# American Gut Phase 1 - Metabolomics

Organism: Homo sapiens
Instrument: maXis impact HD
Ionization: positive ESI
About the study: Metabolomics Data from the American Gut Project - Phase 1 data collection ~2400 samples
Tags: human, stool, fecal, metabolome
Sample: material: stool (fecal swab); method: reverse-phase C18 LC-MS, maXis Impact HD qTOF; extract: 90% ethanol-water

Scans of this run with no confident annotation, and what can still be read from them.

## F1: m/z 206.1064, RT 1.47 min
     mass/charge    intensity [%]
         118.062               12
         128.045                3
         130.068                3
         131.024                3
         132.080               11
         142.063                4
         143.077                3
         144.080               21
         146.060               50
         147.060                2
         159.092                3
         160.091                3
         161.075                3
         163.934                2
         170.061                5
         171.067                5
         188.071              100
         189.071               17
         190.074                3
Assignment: By mass alone: 132.080 C9H10N+. No formula scored well. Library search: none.

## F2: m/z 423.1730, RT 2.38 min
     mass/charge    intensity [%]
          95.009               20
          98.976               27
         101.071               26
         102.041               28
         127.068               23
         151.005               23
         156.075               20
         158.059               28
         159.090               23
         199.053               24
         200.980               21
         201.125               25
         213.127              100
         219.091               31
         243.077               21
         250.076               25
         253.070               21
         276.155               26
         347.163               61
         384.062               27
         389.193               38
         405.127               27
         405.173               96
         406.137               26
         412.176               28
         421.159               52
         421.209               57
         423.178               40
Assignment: By mass alone: 159.090 C10H11N2+, 101.071 C4H9N2O+. Possible markers: 159.090 (tryptophan immonium). No formula scored well. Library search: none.

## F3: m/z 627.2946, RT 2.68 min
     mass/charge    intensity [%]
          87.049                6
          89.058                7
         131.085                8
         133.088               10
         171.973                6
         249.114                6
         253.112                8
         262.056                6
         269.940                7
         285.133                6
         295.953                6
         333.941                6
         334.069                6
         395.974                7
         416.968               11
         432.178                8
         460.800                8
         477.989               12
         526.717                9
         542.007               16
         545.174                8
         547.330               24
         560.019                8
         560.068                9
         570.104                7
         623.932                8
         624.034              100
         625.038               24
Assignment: Neutral losses: HPO3 to 547.330. By mass alone: 131.085 C10H11+. No formula scored well. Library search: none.

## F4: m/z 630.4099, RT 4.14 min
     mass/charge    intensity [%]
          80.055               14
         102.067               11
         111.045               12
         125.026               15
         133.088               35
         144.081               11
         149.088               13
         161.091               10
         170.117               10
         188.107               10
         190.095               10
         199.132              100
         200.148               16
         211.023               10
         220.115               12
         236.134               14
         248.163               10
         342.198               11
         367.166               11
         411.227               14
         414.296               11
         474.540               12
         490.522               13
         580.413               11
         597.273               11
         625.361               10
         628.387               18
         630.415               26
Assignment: Best ion formula, uncertain: C29H60NO13+. This scan alone may not settle the call.

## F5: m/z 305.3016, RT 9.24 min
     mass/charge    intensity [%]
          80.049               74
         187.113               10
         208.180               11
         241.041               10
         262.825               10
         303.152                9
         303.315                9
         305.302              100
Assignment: Best ion formula, uncertain: C21H38N+. What was isolated is the M+1 isotope of that ion.
